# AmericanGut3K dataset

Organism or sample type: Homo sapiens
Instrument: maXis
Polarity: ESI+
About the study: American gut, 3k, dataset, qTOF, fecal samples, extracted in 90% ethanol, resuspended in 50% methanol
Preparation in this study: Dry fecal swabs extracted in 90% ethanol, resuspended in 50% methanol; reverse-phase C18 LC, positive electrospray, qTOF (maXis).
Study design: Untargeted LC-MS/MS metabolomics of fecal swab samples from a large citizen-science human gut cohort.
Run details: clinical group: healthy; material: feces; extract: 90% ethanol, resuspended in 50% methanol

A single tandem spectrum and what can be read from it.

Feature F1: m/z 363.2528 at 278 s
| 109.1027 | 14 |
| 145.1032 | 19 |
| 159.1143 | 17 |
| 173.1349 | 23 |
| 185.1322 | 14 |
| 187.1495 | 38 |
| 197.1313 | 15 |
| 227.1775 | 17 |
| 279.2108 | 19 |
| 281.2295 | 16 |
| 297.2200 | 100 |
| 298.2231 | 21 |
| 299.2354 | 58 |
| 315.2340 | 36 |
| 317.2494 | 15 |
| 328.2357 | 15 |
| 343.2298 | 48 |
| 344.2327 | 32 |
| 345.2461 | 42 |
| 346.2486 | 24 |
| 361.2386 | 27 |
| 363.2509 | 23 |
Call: The ion is C22H35O4+. A better scan would help confirm this.
